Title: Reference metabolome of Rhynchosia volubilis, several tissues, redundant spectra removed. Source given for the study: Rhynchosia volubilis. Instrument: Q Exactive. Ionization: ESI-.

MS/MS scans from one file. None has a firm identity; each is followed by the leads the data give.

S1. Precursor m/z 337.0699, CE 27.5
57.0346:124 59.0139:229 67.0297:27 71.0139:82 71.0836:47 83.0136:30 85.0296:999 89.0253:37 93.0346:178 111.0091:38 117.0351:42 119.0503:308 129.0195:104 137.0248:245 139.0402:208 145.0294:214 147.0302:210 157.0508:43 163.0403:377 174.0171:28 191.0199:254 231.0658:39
Formula candidates: C12H18O9P- (92% of fragment height). Top candidate: [M-H]- of C12H19O9P. Under C12H18O9P-: fragments: 163.0403 C9H7O3-, 157.0508 C7H9O4-, 147.0302 C5H7O5-, 145.0294 C9H5O2-, 139.0402 C7H7O3-, 137.0248 C7H5O3-, 129.0195 C5H5O4-, 119.0503 C8H7O-, 117.0351 C8H5O-, 93.0346 C6H5O-, 85.0296 C4H5O2-, 71.0139 C3H3O2-, 59.0139 C2H3O2-, 57.0346 C3H5O-.

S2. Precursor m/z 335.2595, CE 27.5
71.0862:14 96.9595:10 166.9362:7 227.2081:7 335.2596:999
Ion C21H35O3-, likely [M-H]- of C21H36O3; structure open.

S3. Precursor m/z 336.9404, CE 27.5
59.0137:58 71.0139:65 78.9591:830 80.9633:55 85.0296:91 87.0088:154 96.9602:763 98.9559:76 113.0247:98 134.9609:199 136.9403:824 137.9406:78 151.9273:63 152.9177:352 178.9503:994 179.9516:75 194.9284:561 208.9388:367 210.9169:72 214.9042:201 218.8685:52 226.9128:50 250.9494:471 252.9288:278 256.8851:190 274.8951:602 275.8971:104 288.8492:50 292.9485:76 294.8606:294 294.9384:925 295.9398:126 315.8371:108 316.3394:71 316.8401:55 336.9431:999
Likely inorganic or metal-containing ion.

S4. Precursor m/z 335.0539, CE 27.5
59.0138:82[C2H3O2-] 71.0138:66[C3H3O2-] 85.0294:61[C4H5O2-] 89.0244:42[C3H5O3-] 93.0347:509[C6H5O-] 94.0378:30 101.0246:79[C4H5O3-] 102.0563:28 113.0244:32 119.0354:21 120.9596:20 127.0211:117 128.0349:22 137.0246:999[C7H5O3-] 138.0279:30 138.0557:21 175.0419:21 259.0639:29 299.0779:41[C13H15O8-] 303.0526:141
Best ion formula, uncertain: C13H16ClO8-.

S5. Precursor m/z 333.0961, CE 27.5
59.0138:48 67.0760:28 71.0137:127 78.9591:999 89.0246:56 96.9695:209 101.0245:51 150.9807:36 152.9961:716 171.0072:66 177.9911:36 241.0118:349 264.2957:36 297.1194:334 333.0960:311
Formula candidates: C10H22O10P- (68% of fragment height). Under C10H22O10P-: assigned ions: 171.0072 C3H8O6P-, 152.9961 C3H6O5P-, 101.0245 C4H5O3-, 96.9695 H2O4P-, 89.0246 C3H5O3-, 78.9591 O3P-, 71.0137 C3H3O2-, 59.0138 C2H3O2-.

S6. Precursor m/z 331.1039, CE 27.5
110.0010:78 113.0245:30 125.0245:81[C6H5O3-] 137.9962:87 139.0038:22 152.0117:34 153.0196:999[C7H5O4-] 154.0257:50 167.0352:112[C8H7O4-] 168.0430:515[C8H8O4-•] 169.0146:21 169.0507:96[C8H9O4-] 331.1035:34[precursor]
[M-H]- of C14H20O9; a weak lead is Koaburaside, COc1cc(OC2OC(CO)C(O)C(O)C2O)cc(OC)c1O or something close to it.
Ranked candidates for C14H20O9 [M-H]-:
Koaburaside, COc1cc(OC2OC(CO)C(O)C(O)C2O)cc(OC)c1O 41%
Leonuriside A, COc1cc(O)cc(OC)c1OC1OC(CO)C(O)C(O)C1O 7%
something else 52%

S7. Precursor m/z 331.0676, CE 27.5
57.0345:55[C3H5O-] 59.0138:20 65.0034:53[C4HO-] 71.0139:16 81.0346:34[C5H5O-] 83.0139:154[C4H3O2-] 85.0296:16 97.0295:22 107.0141:96 108.0218:21 124.0169:49 125.0246:687[C6H5O3-] 126.0278:29 133.0509:75[C5H9O4-] 139.0403:70[C7H7O3-] 149.0252:14 149.9959:36 151.0038:569 152.0074:22 153.0196:99[C7H5O4-] 167.0347:36[C8H7O4-] 168.0067:107[C7H4O5-•] 168.0435:44 169.0145:446[C7H5O5-] 169.0508:79[C8H9O4-] 170.0176:15 175.0040:97 193.0145:55[C9H5O5-] 199.0104:14 211.0251:30[C9H7O6-] 331.0676:999[precursor]
[M-H]- of C13H16O10; a weak lead is O=C(O)c1c(O)cc(OC2OC(CO)C(O)C(O)C2O)cc1O or something close to it.
Ranked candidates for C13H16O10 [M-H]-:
O=C(O)c1c(O)cc(OC2OC(CO)C(O)C(O)C2O)cc1O 18%
O=C(O)c1c(O)cc(O)cc1OC1OC(CO)C(O)C(O)C1O 5%
something else 77%

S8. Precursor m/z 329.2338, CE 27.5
57.0345:47[C3H5O-] 59.0139:999[C2H3O2-] 71.0139:20 81.0349:28 83.0503:91[C5H7O-] 85.0296:116[C4H5O2-] 121.0300:25 145.0509:603[C6H9O4-] 153.9987:20 160.0531:28 167.1429:27 171.1026:23 183.1751:102[C12H23O-] 207.1023:90 223.0979:22 233.1907:22 245.1561:37 249.2227:57[C17H29O-] 251.2012:110[C16H27O2-] 293.2133:22 311.2228:659[C18H31O4-] 312.2260:73 314.0440:26 319.3492:22 329.2338:48[precursor]
Ion C18H33O5-, likely [M-H]- of C18H34O5; structure open.
Ranked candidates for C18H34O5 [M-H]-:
CCCCCCCCCCC(=O)CC(O)CCC(O)CC(=O)O (in silico) 7%
something else 93%

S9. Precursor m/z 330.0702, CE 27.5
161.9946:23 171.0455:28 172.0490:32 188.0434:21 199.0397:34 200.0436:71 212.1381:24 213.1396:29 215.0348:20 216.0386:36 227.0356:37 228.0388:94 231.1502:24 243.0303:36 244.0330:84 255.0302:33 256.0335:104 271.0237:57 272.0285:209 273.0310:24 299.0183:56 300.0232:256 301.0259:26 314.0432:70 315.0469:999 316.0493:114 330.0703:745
No annotation.

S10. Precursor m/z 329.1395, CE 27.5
59.0139:21 121.0297:131[C7H5O2-] 122.0380:37 123.0091:23 124.0169:19 131.0506:22 133.0297:24 135.0453:19 136.0530:29 137.0247:32 143.0508:26 147.0455:96[C9H7O2-] 149.0245:50[C8H5O3-] 150.0325:172[C8H6O3-•] 158.0375:129[C10H6O2-•] 159.0454:412[C10H7O2-] 160.0532:905[C10H8O2-•] 161.0610:380[C10H9O2-] 163.0404:164[C9H7O3-] 164.0481:131[C9H8O3-•] 168.0305:102 173.0608:104[C11H9O2-] 175.0766:670[C11H11O2-] 176.0799:39 177.0559:190[C10H9O3-] 178.0637:160[C10H10O3-•] 193.0873:90[C11H13O3-] 223.0979:42[C12H15O4-] 285.0389:26 314.1157:25 329.1396:999[precursor]
[M-H]- of C19H22O5; a weak lead is Imperanene, COc1cc(C=CC(CO)Cc2ccc(O)c(OC)c2)ccc1O or something close to it.
Ranked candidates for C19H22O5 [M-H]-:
Imperanene, COc1cc(C=CC(CO)Cc2ccc(O)c(OC)c2)ccc1O 35%
something else 65%

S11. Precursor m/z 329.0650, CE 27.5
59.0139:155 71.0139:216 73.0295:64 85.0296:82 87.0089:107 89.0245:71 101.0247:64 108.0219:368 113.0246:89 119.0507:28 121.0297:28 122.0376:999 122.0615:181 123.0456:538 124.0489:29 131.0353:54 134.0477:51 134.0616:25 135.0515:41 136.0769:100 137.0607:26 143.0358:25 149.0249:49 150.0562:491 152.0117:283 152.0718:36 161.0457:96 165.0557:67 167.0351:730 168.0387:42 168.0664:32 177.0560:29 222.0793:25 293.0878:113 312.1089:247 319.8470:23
Precursor loses HCl to 293.0878. Low-mass fragments fit 161.0457 C6H9O5-, 136.0769 C8H10NO-, 134.0477 C5H4N5-, 131.0353 C5H7O4-, 123.0456 C7H7O2-, 122.0615 C7H8NO-, 113.0246 C5H5O3-, 101.0247 C4H5O3-, 89.0245 C3H5O3-, 87.0089 C3H3O3-, 85.0296 C4H5O2-, 73.0295 C3H5O2-, 71.0139 C3H3O2-, 59.0139 C2H3O2-.

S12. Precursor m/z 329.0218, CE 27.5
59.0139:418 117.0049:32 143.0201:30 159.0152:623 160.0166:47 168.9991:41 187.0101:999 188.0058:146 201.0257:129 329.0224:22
Low-mass fragments fit 59.0139 C2H3O2-. Formula candidates: C13H8F3N2O3S- (100% of fragment height). Top candidate: [M-H]- of C13H9F3N2O3S.

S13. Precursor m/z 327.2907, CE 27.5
59.0139:999[C2H3O2-] 327.2906:628[precursor]
Tentatively the lipid FA 20:0;O (C20H40O3, [M-H]-).

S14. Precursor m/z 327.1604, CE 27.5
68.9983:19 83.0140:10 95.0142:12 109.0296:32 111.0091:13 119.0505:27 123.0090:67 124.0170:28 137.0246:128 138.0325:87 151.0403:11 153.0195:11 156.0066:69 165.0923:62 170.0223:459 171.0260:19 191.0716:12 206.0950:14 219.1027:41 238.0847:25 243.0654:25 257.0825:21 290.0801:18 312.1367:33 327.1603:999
Ion C20H23O4-, likely [M-H]- of C20H24O4; structure open.

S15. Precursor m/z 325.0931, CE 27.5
59.0139:57[C2H3O2-] 71.0138:26 89.0245:27 117.0348:217[C8H5O-] 119.0505:70[C8H7O-] 145.0298:999[C9H5O2-] 146.0332:54 163.0402:90[C9H7O3-] 187.0404:34 265.0707:20 325.0925:44[precursor]
[M-H]- of C15H18O8; a weak lead is O=C(C=Cc1ccc(O)cc1)OC1C(O)OC(CO)C(O)C1O or something close to it. Likely class: Cinnamic acids and derivatives.
Ranked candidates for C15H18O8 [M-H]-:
O=C(C=Cc1ccc(O)cc1)OC1C(O)OC(CO)C(O)C1O 22%
O=C(C=Cc1ccc(O)cc1)OC1C(CO)OC(O)C(O)C1O 3%
something else 75%

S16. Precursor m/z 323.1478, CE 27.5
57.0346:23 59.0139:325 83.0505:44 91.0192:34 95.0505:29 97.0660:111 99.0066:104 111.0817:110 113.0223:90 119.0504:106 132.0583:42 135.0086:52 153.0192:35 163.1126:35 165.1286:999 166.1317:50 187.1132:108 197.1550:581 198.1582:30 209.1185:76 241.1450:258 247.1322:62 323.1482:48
Low-mass fragments fit 165.1286 C11H17O-, 111.0817 C7H11O-, 97.0660 C6H9O-, 59.0139 C2H3O2-.
